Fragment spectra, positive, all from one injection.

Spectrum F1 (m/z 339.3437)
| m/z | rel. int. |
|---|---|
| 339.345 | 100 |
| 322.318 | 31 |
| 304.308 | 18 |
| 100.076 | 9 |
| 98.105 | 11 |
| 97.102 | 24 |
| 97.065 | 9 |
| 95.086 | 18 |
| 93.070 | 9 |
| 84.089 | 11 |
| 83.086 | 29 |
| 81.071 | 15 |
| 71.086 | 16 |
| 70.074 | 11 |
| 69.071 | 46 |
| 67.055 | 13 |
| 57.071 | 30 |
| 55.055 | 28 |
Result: Lipid FA 22:1 amide (C22H43NO, [M+H]+); chains and positions are not fixed. What was isolated is the M+1 isotope of that ion. Confidence 0.91. tR 214 s.

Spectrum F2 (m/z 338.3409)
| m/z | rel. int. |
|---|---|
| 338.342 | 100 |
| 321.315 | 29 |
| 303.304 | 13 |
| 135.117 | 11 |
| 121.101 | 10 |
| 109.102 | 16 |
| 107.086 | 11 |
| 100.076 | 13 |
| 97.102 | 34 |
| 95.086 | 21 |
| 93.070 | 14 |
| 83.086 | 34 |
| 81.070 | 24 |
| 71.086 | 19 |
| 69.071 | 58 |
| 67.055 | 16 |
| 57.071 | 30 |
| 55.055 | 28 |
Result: Ion C22H44NO+, likely [M+H]+ of C22H43NO; structure open. Class: Fatty Acyls. Confidence 0.92. tR 203 s.
Peaks:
  338.342 C22H44NO+ (precursor)
  321.315 C22H41O+ loss of NH3
  135.117 C10H15+
  121.101 C9H13+
  109.102 C8H13+
  107.086 C8H11+
  100.076 C5H10NO+
  97.102 C7H13+
  95.086 C7H11+
  93.070 C7H9+
  83.086 C6H11+
  81.070 C6H9+
  71.086 C5H11+
  69.071 C5H9+
  67.055 C5H7+
  57.071 C4H9+
  55.055 C4H7+

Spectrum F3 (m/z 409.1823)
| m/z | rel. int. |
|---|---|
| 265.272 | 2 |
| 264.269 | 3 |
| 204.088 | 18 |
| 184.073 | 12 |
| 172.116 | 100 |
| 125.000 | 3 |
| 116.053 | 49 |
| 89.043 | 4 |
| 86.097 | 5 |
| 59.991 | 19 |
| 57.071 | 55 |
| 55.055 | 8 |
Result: Fragments with one fitting formula: 86.097 C5H12N+, 57.071 C4H9+, 55.055 C4H7+. tR 209 s.

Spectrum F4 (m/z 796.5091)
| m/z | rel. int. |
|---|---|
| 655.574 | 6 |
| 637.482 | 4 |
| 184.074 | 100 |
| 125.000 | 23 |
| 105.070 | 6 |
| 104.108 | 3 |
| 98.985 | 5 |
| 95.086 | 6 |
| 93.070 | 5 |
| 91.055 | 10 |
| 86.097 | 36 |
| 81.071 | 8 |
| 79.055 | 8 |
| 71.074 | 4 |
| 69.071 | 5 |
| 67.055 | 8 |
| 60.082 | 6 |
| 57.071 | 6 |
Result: Fragments with one fitting formula: 105.070 C8H9+, 95.086 C7H11+, 93.070 C7H9+, 91.055 C7H7+, 86.097 C5H12N+, 81.071 C6H9+, 79.055 C6H7+, 67.055 C5H7+, 60.082 C3H10N+, 57.071 C4H9+. tR 201 s.

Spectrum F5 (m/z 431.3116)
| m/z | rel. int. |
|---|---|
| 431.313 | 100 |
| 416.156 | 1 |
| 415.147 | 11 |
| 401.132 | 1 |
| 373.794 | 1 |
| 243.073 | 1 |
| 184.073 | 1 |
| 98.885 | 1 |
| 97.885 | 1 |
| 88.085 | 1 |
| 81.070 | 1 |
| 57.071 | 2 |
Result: Fragments with one fitting formula: 81.070 C6H9+, 57.071 C4H9+. tR 213 s.

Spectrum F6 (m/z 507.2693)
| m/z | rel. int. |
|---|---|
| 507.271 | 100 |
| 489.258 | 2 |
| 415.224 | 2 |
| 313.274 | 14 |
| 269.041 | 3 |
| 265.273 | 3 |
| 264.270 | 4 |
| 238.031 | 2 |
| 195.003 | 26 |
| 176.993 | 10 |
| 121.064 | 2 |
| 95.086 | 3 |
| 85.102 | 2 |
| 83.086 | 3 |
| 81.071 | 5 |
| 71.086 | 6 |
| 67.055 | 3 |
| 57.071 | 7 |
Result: Probably LPG 16:0, C22H45O9P, as [M+Na]+. Confidence 0.86. tR 206 s.
Peaks:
  507.271 C22H45NaO9P+ (precursor)
  415.224 C19H37NaO6P+ loss of C3H8O3
  313.274 C19H37O3+
  269.041 C6H15NaO8P+
  195.003 C3H9NaO6P+
  176.993 C3H7NaO5P+
  121.064 C8H9O+
  95.086 C7H11+
  85.102 C6H13+
  83.086 C6H11+
  81.071 C6H9+
  71.086 C5H11+
  67.055 C5H7+
  57.071 C4H9+

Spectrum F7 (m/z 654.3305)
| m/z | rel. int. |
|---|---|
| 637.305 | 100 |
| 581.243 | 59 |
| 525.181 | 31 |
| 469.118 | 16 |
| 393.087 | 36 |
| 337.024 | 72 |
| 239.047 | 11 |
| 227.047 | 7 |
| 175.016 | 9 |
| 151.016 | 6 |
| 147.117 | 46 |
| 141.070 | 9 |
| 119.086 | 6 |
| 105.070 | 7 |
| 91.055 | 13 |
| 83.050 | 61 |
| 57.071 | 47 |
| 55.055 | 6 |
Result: [M+NH4]+ of C33H50O8P2; best candidate, uncertain: CC(C)(C)c1ccc(OP2(=O)OCC3(CO2)COP(=O)(Oc2ccc(C(C)(C)C)cc2C(C)(C)C)OC3)c(C(C)(C)C)c1. Confidence 0.51. tR 199 s.
Structure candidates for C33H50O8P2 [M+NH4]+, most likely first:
  CC(C)(C)c1ccc(OP2(=O)OCC3(CO2)COP(=O)(Oc2ccc(C(C)(C)C)cc2C(C)(C)C)OC3)c(C(C)(C)C)c1 (0.51)
  other (0.49)
Peaks:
  637.305 C33H51O8P2+ loss of NH3
  581.243 C29H43O8P2+ loss of C4H11N
  525.181 C25H35O8P2+
  469.118 C21H27O8P2+
  393.087 C15H23O8P2+
  337.024 C11H15O8P2+
  239.047 C11H12O4P+
  227.047 C10H12O4P+
  175.016 C6H8O4P+
  151.016 C4H8O4P+
  147.117 C11H15+
  141.070 C11H9+
  119.086 C9H11+
  105.070 C8H9+
  91.055 C7H7+
  83.050 C5H7O+
  57.071 C4H9+
  55.055 C4H7+

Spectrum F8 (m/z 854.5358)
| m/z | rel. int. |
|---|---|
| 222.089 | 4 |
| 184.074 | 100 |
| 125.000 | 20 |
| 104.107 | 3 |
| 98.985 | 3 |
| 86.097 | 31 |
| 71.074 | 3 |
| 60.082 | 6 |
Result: Fragments with one fitting formula: 86.097 C5H12N+, 60.082 C3H10N+. tR 207 s.

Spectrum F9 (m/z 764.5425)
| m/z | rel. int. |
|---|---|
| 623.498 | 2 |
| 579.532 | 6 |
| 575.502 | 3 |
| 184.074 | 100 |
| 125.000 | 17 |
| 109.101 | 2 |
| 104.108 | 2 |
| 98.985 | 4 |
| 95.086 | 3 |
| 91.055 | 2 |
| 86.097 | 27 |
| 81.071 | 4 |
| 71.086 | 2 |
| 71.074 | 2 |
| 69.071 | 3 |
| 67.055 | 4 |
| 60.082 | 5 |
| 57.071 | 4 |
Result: Tentative composition C40H79NO10P+. Confidence 0.59. tR 206 s.
Peaks:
  184.074 C5H15NO4P+
  125.000 C2H6O4P+
  86.097 C5H12N+
  60.082 C3H10N+

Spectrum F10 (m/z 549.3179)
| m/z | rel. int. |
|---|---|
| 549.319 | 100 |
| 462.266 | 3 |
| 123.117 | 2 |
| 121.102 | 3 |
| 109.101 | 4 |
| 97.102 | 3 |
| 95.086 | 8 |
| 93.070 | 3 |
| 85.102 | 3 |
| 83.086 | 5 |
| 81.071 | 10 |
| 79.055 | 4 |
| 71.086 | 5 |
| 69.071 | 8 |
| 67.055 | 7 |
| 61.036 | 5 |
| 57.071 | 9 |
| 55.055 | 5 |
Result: Tentative composition C32H46NaO6+. Another ion of the same compound would help confirm this. Confidence 0.70. tR 209 s.
Peaks:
  549.319 C32H46NaO6+ (precursor)
  123.117 C9H15+
  121.102 C9H13+
  109.101 C8H13+
  97.102 C7H13+
  95.086 C7H11+
  93.070 C7H9+
  85.102 C6H13+
  83.086 C6H11+
  81.071 C6H9+
  79.055 C6H7+
  71.086 C5H11+
  69.071 C5H9+
  67.055 C5H7+
  57.071 C4H9+
  55.055 C4H7+

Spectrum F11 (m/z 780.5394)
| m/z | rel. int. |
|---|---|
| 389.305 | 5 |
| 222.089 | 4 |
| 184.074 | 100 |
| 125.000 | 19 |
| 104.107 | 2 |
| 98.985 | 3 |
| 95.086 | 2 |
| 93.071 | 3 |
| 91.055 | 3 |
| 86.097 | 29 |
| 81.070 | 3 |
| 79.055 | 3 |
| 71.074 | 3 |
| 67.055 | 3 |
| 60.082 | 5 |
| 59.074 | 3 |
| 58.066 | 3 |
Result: Fragments with one fitting formula: 86.097 C5H12N+, 60.082 C3H10N+. tR 213 s.

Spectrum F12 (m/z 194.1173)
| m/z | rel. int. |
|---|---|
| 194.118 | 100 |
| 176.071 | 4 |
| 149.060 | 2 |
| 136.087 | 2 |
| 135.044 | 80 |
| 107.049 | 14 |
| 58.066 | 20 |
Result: Ion C11H16NO2+, likely [M]+ of C11H16NO2; structure open. Confidence 0.87. tR 214 s.
Structure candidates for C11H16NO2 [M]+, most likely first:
  (4-carboxyphenyl)methyl-trimethylazanium, C[N+](C)(C)Cc1ccc(C(=O)O)cc1 (0.57)
  (3-carboxyphenyl)methyl-trimethylazanium, C[N+](C)(C)Cc1cccc(C(=O)O)c1 (0.06)
  other (0.37)
Peaks:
  194.118 C11H16NO2+ (precursor)
  135.044 C8H7O2+ loss of C3H9N
  107.049 C7H7O+ loss of C4H9NO
  58.066 C3H8N+

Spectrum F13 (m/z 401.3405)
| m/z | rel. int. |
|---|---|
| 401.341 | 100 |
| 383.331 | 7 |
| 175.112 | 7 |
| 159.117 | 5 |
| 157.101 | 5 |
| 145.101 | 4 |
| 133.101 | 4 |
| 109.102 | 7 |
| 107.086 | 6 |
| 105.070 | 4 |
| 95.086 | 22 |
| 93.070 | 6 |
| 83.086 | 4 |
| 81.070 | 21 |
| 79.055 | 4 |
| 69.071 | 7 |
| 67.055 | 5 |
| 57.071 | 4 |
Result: Tentatively 7-Oxocholesterol, CC(C)CCCC(C)C1CCC2C3C(=O)C=C4CC(O)CCC4(C)C3CCC12C or a related isomer (C27H44O2, [M+H]+). Confidence 0.61. tR 205 s.
Peaks:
  401.341 C27H45O2+ (precursor)
  383.331 C27H43O+ loss of H2O
  175.112 C12H15O+
  159.117 C12H15+
  157.101 C12H13+
  145.101 C11H13+
  133.101 C10H13+
  109.102 C8H13+
  107.086 C8H11+
  105.070 C8H9+
  95.086 C7H11+
  93.070 C7H9+
  83.086 C6H11+
  81.070 C6H9+
  79.055 C6H7+
  69.071 C5H9+
  67.055 C5H7+
  57.071 C4H9+

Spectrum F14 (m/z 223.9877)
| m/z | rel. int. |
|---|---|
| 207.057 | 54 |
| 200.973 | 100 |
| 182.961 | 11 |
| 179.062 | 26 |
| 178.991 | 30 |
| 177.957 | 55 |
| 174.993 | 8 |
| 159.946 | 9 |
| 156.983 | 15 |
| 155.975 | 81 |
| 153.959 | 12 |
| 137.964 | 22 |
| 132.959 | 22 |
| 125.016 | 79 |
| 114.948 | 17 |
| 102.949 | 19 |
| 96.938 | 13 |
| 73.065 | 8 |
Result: Reads as inorganic or metal-containing ion. A better scan would help confirm this. Confidence 0.78. tR 214 s.

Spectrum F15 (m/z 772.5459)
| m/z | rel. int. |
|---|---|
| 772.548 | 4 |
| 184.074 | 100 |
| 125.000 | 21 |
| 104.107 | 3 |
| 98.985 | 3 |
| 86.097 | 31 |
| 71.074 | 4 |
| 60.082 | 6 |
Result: Probably PC 34:3;O, C42H78NO9P, as [M+H]+. Confidence 0.87. tR 208 s.
Peaks:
  772.548 C42H79NO9P+ (precursor)
  184.074 C5H15NO4P+
  125.000 C2H6O4P+
  86.097 C5H12N+
  60.082 C3H10N+

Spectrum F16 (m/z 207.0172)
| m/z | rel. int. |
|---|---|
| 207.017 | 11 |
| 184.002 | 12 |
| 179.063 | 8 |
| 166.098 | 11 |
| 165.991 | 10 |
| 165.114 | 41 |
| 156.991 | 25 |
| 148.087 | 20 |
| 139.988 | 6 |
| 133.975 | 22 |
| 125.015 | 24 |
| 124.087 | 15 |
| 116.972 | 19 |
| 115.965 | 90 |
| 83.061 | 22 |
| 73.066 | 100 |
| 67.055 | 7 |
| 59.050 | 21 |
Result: Fragments with one fitting formula: 83.061 C4H7N2+, 59.050 C3H7O+. tR 216 s.

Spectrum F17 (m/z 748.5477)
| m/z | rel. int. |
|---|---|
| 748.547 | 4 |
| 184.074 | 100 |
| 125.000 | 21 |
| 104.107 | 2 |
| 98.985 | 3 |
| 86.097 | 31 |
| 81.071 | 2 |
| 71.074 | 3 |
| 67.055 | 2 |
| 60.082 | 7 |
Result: Probably PC 32:1;O, C40H78NO9P, as [M+H]+. Confidence 0.81. tR 215 s.
Peaks:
  748.547 C40H79NO9P+ (precursor)
  184.074 C5H15NO4P+
  125.000 C2H6O4P+
  86.097 C5H12N+
  60.082 C3H10N+

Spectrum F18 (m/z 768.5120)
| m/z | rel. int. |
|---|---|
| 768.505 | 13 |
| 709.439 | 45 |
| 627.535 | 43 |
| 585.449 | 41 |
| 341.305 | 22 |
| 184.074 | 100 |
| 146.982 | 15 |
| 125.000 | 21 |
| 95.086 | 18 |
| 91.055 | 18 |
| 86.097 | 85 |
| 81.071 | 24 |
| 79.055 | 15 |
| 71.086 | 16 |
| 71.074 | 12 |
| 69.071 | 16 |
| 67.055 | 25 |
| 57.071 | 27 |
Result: Tentative composition C40H76NNaO9P+. Another ion of the same compound would help confirm this. Confidence 0.89. tR 209 s.
Peaks:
  627.535 C39H72NaO4+
  341.305 C21H41O3+
  146.982 C2H5NaO4P+
  95.086 C7H11+
  91.055 C7H7+
  86.097 C5H12N+
  81.071 C6H9+
  79.055 C6H7+
  71.086 C5H11+
  69.071 C5H9+
  67.055 C5H7+
  57.071 C4H9+

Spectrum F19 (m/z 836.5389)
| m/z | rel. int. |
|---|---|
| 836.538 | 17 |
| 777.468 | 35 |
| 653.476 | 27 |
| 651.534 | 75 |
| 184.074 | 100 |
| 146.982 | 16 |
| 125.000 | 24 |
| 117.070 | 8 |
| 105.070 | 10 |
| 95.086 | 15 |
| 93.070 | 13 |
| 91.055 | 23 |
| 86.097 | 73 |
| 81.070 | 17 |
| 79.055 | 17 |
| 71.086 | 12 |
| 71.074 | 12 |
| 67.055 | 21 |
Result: Probably PS 40:6, C46H78NO10P, as [M+H]+. A better scan would help confirm this. Confidence 0.71. tR 203 s.
Peaks:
  836.538 C46H79NO10P+ (precursor)
  653.476 C34H70O9P+
  184.074 C5H15NO4P+
  125.000 C2H6O4P+
  117.070 C9H9+
  105.070 C8H9+
  95.086 C7H11+
  93.070 C7H9+
  91.055 C7H7+
  86.097 C5H12N+
  81.070 C6H9+
  79.055 C6H7+
  71.086 C5H11+
  67.055 C5H7+

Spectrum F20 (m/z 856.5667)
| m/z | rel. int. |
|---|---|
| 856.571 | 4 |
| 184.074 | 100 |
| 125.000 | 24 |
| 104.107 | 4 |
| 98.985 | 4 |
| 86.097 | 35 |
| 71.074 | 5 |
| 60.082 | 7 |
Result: Fragments with one fitting formula: 86.097 C5H12N+, 60.082 C3H10N+. tR 204 s.

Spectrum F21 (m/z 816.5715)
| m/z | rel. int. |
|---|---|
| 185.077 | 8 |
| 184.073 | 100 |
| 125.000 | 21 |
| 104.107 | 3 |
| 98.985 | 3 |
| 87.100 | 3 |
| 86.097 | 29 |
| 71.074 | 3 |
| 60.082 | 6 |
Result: Tentative composition C44H83NO10P+. Confidence 0.81. tR 201 s.
Peaks:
  184.073 C5H15NO4P+
  125.000 C2H6O4P+
  86.097 C5H12N+
  60.082 C3H10N+

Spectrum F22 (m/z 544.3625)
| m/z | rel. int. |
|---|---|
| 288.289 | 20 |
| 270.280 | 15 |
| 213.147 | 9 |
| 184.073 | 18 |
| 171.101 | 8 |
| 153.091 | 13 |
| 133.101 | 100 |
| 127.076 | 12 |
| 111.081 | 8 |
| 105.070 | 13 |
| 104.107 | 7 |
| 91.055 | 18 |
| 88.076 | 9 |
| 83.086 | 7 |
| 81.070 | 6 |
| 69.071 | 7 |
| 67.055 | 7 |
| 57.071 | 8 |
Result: Ion C32H50NO6+, likely [M+NH4]+ of C32H46O6; structure open. Confidence 0.70. tR 206 s.
Peaks:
  270.280 C17H36NO+
  184.073 C9H12O4+•
  171.101 C9H15O3+
  153.091 C9H13O2+
  133.101 C10H13+
  127.076 C7H11O2+
  111.081 C7H11O+
  105.070 C8H9+
  91.055 C7H7+
  83.086 C6H11+
  81.070 C6H9+
  69.071 C5H9+
  67.055 C5H7+
  57.071 C4H9+

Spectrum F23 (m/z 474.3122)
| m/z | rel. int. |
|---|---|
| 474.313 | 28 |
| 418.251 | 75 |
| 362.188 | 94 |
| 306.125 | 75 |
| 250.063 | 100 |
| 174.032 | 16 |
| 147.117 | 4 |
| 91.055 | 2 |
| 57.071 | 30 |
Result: Tentative composition C28H45NO3P+. Class: Benzene and substituted derivatives. Confidence 0.72. tR 207 s.
Structure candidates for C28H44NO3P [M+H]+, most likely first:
  CC(C)(C)c1ccc(OP(N)(=O)Oc2ccc(C(C)(C)C)cc2C(C)(C)C)c(C(C)(C)C)c1 (in silico) (0.18)
  other (0.82)
Peaks:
  474.313 C28H45NO3P+ (precursor)
  418.251 C24H37NO3P+ loss of C4H8
  362.188 C20H29NO3P+
  250.063 C12H13NO3P+
  174.032 C6H9NO3P+
  57.071 C4H9+

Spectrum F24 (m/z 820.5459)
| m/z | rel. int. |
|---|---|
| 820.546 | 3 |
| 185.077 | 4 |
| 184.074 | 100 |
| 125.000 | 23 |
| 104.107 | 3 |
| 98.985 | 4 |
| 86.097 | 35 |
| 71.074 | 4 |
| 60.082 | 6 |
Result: Fragments with one fitting formula: 86.097 C5H12N+, 60.082 C3H10N+. tR 206 s.

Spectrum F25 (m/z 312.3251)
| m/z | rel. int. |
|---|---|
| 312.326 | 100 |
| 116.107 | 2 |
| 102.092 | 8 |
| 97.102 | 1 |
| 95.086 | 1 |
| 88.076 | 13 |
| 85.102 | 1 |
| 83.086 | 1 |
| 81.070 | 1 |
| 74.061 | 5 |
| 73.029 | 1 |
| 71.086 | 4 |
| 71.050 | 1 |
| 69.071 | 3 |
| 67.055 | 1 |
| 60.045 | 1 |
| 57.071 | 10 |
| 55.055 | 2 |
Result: Tentatively Icosanamide, CCCCCCCCCCCCCCCCCCCC(N)=O or a related isomer (C20H41NO, [M+H]+). Confidence 0.53. tR 210 s.
Structure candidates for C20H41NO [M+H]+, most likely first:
  Icosanamide, CCCCCCCCCCCCCCCCCCCC(N)=O (0.35)
  other (0.65)
Peaks:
  312.326 C20H42NO+ (precursor)
  116.107 C6H14NO+
  102.092 C5H12NO+
  97.102 C7H13+
  95.086 C7H11+
  88.076 C4H10NO+
  85.102 C6H13+
  83.086 C6H11+
  81.070 C6H9+
  74.061 C3H8NO+
  71.086 C5H11+
  71.050 C4H7O+
  69.071 C5H9+
  67.055 C5H7+
  60.045 C2H6NO+
  57.071 C4H9+
  55.055 C4H7+

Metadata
Mass spectrometer: Q Exactive Plus
Study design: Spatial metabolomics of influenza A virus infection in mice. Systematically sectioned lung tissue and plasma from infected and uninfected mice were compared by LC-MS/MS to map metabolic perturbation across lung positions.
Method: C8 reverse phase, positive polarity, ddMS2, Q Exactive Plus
Run type: pooled QC
Project: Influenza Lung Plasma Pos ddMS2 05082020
